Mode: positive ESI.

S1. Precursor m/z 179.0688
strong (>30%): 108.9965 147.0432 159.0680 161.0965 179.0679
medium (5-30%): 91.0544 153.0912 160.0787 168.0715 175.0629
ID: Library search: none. No formula scored well. Precursor loses CH4O to 147.0432. By mass alone: 91.0544 C7H7+. Possible markers: 91.0544 (benzyl or tropylium). It comes off at 154 s.

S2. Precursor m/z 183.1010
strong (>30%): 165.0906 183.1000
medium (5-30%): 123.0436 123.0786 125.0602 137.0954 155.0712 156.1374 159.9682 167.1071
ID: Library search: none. No formula scored well. Precursor loses H2O to 165.0906, CH2O2 to 137.0954, C2H4O2 to 123.0786. By mass alone: 155.0712 C8H11O3+, 125.0602 C7H9O2+. It comes off at 154 s.

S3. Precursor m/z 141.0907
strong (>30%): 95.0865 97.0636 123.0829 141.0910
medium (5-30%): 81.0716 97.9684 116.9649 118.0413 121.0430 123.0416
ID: Composition C8H13O2+; not identified further. It comes off at 143 s.

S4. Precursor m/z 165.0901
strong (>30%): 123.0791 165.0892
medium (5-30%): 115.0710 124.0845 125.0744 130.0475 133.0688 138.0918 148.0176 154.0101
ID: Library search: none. No formula scored well. Precursor loses C2H2O to 123.0791. It comes off at 152 s.

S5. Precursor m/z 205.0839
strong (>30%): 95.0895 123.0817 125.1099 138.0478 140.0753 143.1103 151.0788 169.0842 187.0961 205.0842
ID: Best ion formula, uncertain: C10H14NaO3+. This scan alone may not settle the call. Much of the strong signal is not assigned to this ion. It comes off at 154 s.

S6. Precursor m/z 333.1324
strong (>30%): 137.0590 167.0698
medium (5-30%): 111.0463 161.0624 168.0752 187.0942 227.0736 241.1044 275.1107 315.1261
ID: Best ion formula, uncertain: C18H21O6+. Confidence 0.81. It comes off at 175 s.
Assigned peaks: m/z 167.0698 C9H11O3+; m/z 137.0590 C8H9O2+

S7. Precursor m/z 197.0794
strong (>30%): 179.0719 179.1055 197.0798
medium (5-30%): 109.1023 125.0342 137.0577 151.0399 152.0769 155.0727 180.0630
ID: Best ion formula, uncertain: C10H13O4+. This scan alone may not settle the call. It comes off at 169 s.

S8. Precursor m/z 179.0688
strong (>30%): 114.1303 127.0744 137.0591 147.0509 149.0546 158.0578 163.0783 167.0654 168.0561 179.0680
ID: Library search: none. No formula scored well. Precursor loses C2H2O to 137.0591. It comes off at 159 s.

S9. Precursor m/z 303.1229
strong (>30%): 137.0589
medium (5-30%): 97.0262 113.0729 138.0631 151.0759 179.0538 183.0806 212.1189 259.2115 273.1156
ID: Best ion formula, uncertain: C17H19O5+. Confidence 0.84. It comes off at 149 s.
Assigned peaks: m/z 183.0806 C13H11O+; m/z 151.0759 C9H11O2+; m/z 137.0589 C8H9O2+

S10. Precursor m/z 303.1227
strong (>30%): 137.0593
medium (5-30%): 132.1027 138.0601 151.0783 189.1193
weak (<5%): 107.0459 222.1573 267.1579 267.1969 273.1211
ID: Likely formula C17H18O5 ([M+H]+, ion C17H19O5+). Confidence 0.87. It comes off at 167 s.
Assigned peaks: m/z 137.0593 C8H9O2+

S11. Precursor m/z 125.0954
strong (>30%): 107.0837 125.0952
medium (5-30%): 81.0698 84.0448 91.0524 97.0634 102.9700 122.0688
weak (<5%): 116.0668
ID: Best ion formula, uncertain: C8H13O+. This scan alone may not settle the call. It comes off at 156 s.

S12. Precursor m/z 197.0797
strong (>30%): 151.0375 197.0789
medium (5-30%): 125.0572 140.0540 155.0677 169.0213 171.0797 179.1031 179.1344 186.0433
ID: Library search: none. No formula scored well. Precursor loses C2H6O to 151.0375. It comes off at 165 s.

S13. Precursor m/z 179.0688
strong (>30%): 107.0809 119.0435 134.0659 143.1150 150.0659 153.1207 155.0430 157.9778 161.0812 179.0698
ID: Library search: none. No formula scored well. It comes off at 162 s.

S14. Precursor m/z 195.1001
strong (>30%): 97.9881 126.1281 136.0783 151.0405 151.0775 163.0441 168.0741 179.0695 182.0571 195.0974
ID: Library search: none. No formula scored well. It comes off at 162 s.

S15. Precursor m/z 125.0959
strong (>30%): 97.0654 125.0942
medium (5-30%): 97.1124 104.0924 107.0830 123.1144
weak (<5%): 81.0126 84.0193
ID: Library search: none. No formula scored well. Precursor loses C2H4 to 97.0654. By mass alone: 97.0654 C6H9O+. It comes off at 149 s.

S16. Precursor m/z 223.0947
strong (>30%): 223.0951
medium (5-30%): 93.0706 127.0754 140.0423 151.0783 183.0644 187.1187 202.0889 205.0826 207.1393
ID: Best ion formula, uncertain: C12H15O4+. This spectrum alone may not be enough to confirm it. It comes off at 143 s.

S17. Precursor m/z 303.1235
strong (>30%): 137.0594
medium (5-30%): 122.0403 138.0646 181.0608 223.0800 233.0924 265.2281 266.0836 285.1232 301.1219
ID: Likely formula C17H18O5 ([M+H]+, ion C17H19O5+). Confidence 0.80. It comes off at 157 s.
Assigned peaks: m/z 137.0594 C8H9O2+

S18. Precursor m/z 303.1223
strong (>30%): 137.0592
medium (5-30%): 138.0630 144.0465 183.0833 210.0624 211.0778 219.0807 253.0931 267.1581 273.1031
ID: Likely formula C17H18O5 ([M+H]+, ion C17H19O5+). Confidence 0.77. It comes off at 152 s.
Assigned peaks: m/z 219.0807 C16H11O+; m/z 137.0592 C8H9O2+
Structure candidates for C17H18O5 [M+H]+, most likely first: COc1ccc(CCC(=O)c2c(O)cc(C)cc2O)cc1O, p=8%; 1,3-bis(4-hydroxy-3-methoxyphenyl)propan-2-one, COc1cc(CC(=O)Cc2ccc(O)c(OC)c2)ccc1O, p=5%; other, p=87%

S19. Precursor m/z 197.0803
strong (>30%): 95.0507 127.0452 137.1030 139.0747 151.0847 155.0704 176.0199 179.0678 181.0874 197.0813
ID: Composition C10H13O4+; not identified further. Much of the strong signal is not assigned to this ion. It comes off at 146 s.

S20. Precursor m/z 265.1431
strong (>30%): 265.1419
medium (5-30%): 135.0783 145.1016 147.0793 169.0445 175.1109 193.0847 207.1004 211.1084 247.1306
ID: Likely formula C15H20O4 ([M+H]+, ion C15H21O4+). It comes off at 172 s.

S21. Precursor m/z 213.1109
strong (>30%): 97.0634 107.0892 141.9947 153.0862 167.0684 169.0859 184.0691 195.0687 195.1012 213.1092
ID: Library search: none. No formula scored well. Precursor loses H2O to 195.1012, C2H6O to 167.0684. It comes off at 148 s.

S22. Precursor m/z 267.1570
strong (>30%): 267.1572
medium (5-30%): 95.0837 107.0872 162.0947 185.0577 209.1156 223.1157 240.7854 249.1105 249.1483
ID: Best ion formula, uncertain: C13H24NaO4+. It comes off at 152 s.

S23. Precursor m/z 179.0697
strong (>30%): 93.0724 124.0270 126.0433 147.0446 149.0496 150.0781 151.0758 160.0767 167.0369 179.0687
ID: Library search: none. No formula scored well. Precursor loses CO to 151.0758. It comes off at 168 s.

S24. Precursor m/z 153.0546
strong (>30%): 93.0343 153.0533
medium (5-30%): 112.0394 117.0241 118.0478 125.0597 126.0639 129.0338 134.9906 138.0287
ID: Composition C8H9O3+; not identified further. It comes off at 149 s.

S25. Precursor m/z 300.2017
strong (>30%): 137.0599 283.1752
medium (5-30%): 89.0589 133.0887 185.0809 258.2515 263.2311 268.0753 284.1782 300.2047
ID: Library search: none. No formula scored well. Precursor loses NH3 to 283.1752. By mass alone: 89.0589 C4H9O2+. It comes off at 173 s.

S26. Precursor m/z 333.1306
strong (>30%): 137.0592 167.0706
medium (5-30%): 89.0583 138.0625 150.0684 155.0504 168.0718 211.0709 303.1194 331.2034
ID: The ion at 167.0706 would be the monomer if this is a proton-bound dimer. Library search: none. No formula scored well. Precursor loses CH2O to 303.1194. It comes off at 176 s.

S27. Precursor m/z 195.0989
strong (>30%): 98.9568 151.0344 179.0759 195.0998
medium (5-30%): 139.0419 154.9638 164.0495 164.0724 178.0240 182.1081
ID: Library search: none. No formula scored well. It comes off at 158 s.

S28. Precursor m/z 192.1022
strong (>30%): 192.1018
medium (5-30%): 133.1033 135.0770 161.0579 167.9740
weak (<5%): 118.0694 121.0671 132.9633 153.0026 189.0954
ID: Best ion formula, uncertain: C11H14NO2+. It comes off at 180 s.

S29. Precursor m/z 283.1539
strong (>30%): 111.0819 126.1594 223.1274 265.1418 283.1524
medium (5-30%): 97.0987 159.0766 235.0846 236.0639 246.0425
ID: Best ion formula, uncertain: C15H23O5+. Much of the strong signal is not assigned to this ion. It comes off at 163 s.

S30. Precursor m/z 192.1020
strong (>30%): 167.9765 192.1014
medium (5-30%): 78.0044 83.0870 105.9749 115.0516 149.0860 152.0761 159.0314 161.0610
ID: Best ion formula, uncertain: C11H14NO2+. Much of the strong signal is not assigned to this ion. It comes off at 166 s.

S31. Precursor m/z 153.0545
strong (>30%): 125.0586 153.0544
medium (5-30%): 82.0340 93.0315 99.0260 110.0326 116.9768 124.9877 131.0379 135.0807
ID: Best ion formula, uncertain: C8H9O3+. Much of the strong signal is not assigned to this ion. It comes off at 159 s.

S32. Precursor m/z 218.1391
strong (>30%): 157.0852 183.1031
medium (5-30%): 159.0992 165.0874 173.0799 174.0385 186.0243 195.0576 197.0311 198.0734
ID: Composition C10H20NO4+; not identified further. Much of the strong signal is not assigned to this ion. It comes off at 162 s.

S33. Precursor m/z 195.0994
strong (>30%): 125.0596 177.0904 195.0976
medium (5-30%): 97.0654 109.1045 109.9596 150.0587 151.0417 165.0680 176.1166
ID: Best ion formula, uncertain: C9H16NaO3+. It comes off at 161 s.

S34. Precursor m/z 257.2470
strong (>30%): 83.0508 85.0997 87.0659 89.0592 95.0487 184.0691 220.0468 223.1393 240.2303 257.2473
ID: Best ion formula, uncertain: C16H33O2+. Much of the strong signal is not assigned to this ion. It comes off at 164 s.

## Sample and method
Organism or sample type: Homo sapiens
Instrument: maXis
Study design: MS/MS data were collected from the skin of people living in towns and from surfaces in their homes (walls and floors of living room, bedroom, kitchen and bathroom). The study looks at how urbanization and house features shape the chemistry of skin and the built environment.
Sample: material: house wall surface swab
Project: Amazon urbanization skin and environmental samples
